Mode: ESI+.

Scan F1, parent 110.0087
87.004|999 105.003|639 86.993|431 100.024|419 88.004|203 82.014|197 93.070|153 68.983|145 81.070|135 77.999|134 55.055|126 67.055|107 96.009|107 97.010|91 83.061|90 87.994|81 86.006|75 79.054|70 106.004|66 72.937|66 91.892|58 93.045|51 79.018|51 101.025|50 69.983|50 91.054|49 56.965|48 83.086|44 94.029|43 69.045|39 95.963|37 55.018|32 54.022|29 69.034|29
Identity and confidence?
Reads as magnesium adduct ion (MgC3H4NO2+). RT = 149 s

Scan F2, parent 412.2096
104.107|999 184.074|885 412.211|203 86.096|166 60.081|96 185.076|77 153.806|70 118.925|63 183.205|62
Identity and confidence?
A weak lead: LPC 9:1;O, C17H34NO8P, [M+H]+. RT = 150 s.
Annotated peaks: 60.081 = C3H10N+ | 86.096 = C5H12N+ | 104.107 = C5H14NO+ | 184.074 = C5H15NO4P+ | 412.211 = C17H35NO8P+ (precursor)

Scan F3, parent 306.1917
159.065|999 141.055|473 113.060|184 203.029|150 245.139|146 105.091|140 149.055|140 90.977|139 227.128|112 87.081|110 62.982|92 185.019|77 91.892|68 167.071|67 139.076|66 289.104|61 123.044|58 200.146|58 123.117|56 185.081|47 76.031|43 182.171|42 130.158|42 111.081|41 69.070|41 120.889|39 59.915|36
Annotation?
Best ion formula, uncertain: C14H28NO6+. RT = 150 s.
Annotated peaks: 69.070 = C5H9+ | 87.081 = C5H11O+ | 105.091 = C5H13O2+ | 111.081 = C7H11O+ | 113.060 = C6H9O2+ | 123.044 = C7H7O2+ | 123.117 = C9H15+ | 139.076 = C8H11O2+ | 141.055 = C7H9O3+ | 159.065 = C7H11O4+ | 167.071 = C9H11O3+ | 227.128 = C12H19O4+ loss of C2H9NO2 | 245.139 = C12H21O5+ loss of C2H7NO

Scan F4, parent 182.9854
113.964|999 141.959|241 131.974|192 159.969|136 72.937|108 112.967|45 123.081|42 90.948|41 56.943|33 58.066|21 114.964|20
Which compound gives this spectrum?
Likely inorganic or metal-containing ion. RT = 151 s

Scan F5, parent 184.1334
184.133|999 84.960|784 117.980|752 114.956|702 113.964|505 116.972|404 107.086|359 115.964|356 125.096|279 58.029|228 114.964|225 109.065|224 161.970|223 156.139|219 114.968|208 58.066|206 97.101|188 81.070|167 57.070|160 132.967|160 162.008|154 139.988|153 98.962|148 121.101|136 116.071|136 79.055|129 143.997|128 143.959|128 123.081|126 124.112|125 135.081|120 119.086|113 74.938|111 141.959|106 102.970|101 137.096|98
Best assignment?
Best ion formula, uncertain: C10H18NO2+. Some main peaks are unassigned, so the spectrum may be mixed. RT = 153 s

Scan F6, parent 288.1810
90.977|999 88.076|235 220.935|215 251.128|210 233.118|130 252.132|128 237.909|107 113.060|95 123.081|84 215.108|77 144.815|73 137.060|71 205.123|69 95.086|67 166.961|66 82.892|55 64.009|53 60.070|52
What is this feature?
The ion is C14H26NO5+. A better scan would help confirm this. Some main peaks are unassigned, so the spectrum may be mixed. RT = 155 s

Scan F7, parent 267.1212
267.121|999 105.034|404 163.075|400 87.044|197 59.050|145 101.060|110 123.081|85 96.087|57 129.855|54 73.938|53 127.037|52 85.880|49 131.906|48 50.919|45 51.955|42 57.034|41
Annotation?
Best ion formula, uncertain: C12H20NaO5+. This ion alone may not settle the call. RT = 157 s.
Annotated peaks: 57.034 = C3H5O+ | 59.050 = C3H7O+ | 87.044 = C4H7O2+ | 101.060 = C5H9O2+ | 105.034 = C7H5O+ | 123.081 = C8H11O+ | 127.037 = C4H8NaO3+ | 163.075 = C10H11O2+ | 267.121 = C12H20NaO5+ (precursor)

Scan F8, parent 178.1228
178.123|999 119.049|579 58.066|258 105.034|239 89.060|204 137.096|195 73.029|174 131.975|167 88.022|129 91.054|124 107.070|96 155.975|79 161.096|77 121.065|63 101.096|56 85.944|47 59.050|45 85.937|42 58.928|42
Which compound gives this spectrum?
Tentatively trimethyl(phenacyl)azanium, C[N+](C)(C)CC(=O)c1ccccc1 (C11H16NO, [M]+). RT = 157 s.
Annotated peaks: 58.066 = C3H8N+ | 59.050 = C3H7O+ | 91.054 = C7H7+ loss of C4H9NO | 101.096 = C6H13O+ loss of C5H3N | 105.034 = C7H5O+ loss of C4H11N | 119.049 = C8H7O+ loss of C3H9N | 121.065 = C8H9O+ loss of C3H7N | 137.096 = C9H13O+ loss of C2H3N | 161.096 = C11H13O+ loss of NH3 | 178.123 = C11H16NO+ (precursor)
Structure candidates for C11H16NO [M]+, most likely first: trimethyl(phenacyl)azanium, C[N+](C)(C)CC(=O)c1ccccc1 53% | something else 47%

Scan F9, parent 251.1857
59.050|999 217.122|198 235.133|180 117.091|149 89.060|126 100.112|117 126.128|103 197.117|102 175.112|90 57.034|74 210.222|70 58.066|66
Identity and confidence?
Tentatively Tetrapropylene glycol, CC(O)COC(C)COC(C)COC(C)CO (C12H26O5, [M+H]+). RT = 158 s.
Annotated peaks: 57.034 = C3H5O+ | 59.050 = C3H7O+ | 89.060 = C4H9O2+ | 117.091 = C6H13O2+
Structure candidates for C12H26O5 [M+H]+, most likely first: Tetrapropylene glycol, CC(O)COC(C)COC(C)COC(C)CO 59% | CC(O)COC(C)COCC(C)OCC(C)O 3% | something else 38%

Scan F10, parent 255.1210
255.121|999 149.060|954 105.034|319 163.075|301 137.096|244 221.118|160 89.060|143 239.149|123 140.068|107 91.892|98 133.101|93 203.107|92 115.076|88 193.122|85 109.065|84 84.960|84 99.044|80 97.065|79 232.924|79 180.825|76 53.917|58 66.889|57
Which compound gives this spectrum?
C11H20NaO5+; most likely C11H20O5 as [M+Na]+. No structure assigned. This ion alone may not settle the call. RT = 159 s.
Annotated peaks: 89.060 = C4H9O2+ | 97.065 = C6H9O+ | 99.044 = C5H7O2+ | 105.034 = C7H5O+ | 109.065 = C7H9O+ | 115.076 = C6H11O2+ | 133.101 = C10H13+ | 137.096 = C9H13O+ | 149.060 = C9H9O2+ | 163.075 = C10H11O2+ loss of CH9NaO3 | 255.121 = C11H20NaO5+ (precursor)

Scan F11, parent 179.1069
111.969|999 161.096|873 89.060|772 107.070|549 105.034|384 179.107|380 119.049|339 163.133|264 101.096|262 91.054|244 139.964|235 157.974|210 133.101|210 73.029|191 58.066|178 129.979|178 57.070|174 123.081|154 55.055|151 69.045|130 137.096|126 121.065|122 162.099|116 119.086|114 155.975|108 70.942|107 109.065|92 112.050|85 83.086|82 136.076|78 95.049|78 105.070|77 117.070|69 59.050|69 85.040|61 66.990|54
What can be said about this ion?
The ion is C11H15O2+. May be an in-source fragment. RT = 160 s.
Annotated peaks: 55.055 = C4H7+ | 57.070 = C4H9+ | 59.050 = C3H7O+ | 73.029 = C3H5O2+ | 83.086 = C6H11+ loss of C5H4O2 | 91.054 = C7H7+ loss of C4H8O2 | 95.049 = C6H7O+ loss of C5H8O | 105.034 = C7H5O+ loss of C4H10O | 105.070 = C8H9+ loss of C3H6O2 | 109.065 = C7H9O+ loss of C4H6O | 117.070 = C9H9+ loss of C2H6O2 | 119.049 = C8H7O+ loss of C3H8O | 119.086 = C9H11+ loss of C2H4O2 | 121.065 = C8H9O+ loss of C3H6O | 123.081 = C8H11O+ loss of C3H4O | 133.101 = C10H13+ loss of CH2O2 | 137.096 = C9H13O+ loss of C2H2O | 161.096 = C11H13O+ loss of H2O | 179.107 = C11H15O2+ (precursor)

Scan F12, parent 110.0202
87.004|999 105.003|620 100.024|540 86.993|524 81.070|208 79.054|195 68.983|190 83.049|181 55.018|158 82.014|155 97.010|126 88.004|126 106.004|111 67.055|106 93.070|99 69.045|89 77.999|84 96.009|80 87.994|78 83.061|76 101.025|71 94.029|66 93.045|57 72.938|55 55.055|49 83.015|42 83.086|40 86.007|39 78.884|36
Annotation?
Reads as magnesium adduct ion (MgC2H4N3O+). RT = 162 s

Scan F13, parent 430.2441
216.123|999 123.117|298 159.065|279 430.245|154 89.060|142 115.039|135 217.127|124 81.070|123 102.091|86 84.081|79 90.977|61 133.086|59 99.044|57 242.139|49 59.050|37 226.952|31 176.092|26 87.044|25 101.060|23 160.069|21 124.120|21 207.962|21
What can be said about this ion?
Tentatively COC(=O)CCC(=O)OCCN1C(C)(C)CC(OC(=O)CCC(=O)OC)CC1(C)C (C21H35NO8, [M+H]+). RT = 164 s.
Annotated peaks: 81.070 = C6H9+ | 84.081 = C5H10N+ | 89.060 = C4H9O2+ | 99.044 = C5H7O2+ | 102.091 = C5H12NO+ | 115.039 = C5H7O3+ | 123.117 = C9H15+ | 133.086 = C6H13O3+ | 159.065 = C7H11O4+ | 216.123 = C10H18NO4+ | 242.139 = C12H20NO4+ | 430.245 = C21H36NO8+ (precursor)
Structure candidates for C21H35NO8 [M+H]+, most likely first: COC(=O)CCC(=O)OCCN1C(C)(C)CC(OC(=O)CCC(=O)OC)CC1(C)C 66% | something else 34%

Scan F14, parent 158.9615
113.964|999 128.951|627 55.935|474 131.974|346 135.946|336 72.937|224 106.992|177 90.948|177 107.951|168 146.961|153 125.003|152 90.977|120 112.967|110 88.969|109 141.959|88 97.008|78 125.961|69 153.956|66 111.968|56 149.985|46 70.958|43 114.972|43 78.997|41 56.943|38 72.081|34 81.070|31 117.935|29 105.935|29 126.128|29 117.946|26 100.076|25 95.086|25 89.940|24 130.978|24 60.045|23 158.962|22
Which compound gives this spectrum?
Likely inorganic or metal-containing ion. RT = 164 s

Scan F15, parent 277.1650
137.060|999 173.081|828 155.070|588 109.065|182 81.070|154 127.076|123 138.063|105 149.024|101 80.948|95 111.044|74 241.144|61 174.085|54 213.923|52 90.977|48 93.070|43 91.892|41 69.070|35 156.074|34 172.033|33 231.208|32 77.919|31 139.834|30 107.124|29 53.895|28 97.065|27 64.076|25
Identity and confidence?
Best ion formula, uncertain: C13H25O6+. RT = 164 s.
Annotated peaks: 81.070 = C6H9+ | 93.070 = C7H9+ | 109.065 = C7H9O+ | 111.044 = C6H7O2+ | 127.076 = C7H11O2+ | 137.060 = C8H9O2+ | 173.081 = C8H13O4+ | 241.144 = C13H21O4+ loss of 2 H2O

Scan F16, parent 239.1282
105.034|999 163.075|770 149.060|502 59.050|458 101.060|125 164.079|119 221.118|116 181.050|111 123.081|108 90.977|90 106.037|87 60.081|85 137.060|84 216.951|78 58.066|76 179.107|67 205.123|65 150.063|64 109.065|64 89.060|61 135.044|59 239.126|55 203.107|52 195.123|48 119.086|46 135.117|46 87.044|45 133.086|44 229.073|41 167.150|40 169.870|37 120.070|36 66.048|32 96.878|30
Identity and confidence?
Best ion formula, uncertain: C13H19O4+. RT = 164 s.
Annotated peaks: 59.050 = C3H7O+ | 87.044 = C4H7O2+ | 89.060 = C4H9O2+ | 101.060 = C5H9O2+ | 105.034 = C7H5O+ | 109.065 = C7H9O+ | 119.086 = C9H11+ | 123.081 = C8H11O+ | 133.086 = C6H13O3+ | 135.044 = C8H7O2+ | 135.117 = C10H15+ | 137.060 = C8H9O2+ | 149.060 = C9H9O2+ loss of C4H10O2 | 163.075 = C10H11O2+ loss of C3H8O2 | 179.107 = C11H15O2+ loss of C2H4O2 | 181.050 = C9H9O4+ loss of C4H10 | 203.107 = C13H15O2+ loss of 2 H2O | 221.118 = C13H17O3+ loss of H2O | 239.126 = C13H19O4+ (precursor)

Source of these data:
Species: Mus musculus
Mass spectrometer: Q Exactive
Method: C18 positive mode DDA Q Exactive
Material: serum
Project: Maternal Infant Mouse Antibiotics
